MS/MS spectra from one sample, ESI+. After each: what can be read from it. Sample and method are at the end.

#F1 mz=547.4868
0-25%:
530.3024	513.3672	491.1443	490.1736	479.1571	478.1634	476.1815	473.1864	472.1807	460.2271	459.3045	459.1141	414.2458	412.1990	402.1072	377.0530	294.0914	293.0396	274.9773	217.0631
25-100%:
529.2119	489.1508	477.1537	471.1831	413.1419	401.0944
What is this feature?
Ion C32H68O4P+, likely [M+H]+ of C32H67O4P; structure open. Much of the strong signal is not assigned to this ion. Observed at 5.6 min.

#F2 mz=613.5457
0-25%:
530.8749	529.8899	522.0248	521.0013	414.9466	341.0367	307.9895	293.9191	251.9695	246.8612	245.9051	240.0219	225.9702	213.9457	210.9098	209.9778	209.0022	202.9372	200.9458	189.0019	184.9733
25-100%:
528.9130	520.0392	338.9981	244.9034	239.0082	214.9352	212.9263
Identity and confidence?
Likely inorganic or metal-containing ion. Observed at 9.6 min.

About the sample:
Source: Fungi
MS platform: amaZon X
Preparation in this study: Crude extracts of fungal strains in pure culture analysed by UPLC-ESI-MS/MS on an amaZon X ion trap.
Setting: root endosphere isolate
Method: UPLC-ESI-MS/MS, amaZon X
Material: crude extract of pure fungal culture
Project: Metabolomics-based chemotaxonomy of root endophytic fungi - UPLC-ESI-MS/MS dataset
Keywords: Endophytes, Fungi
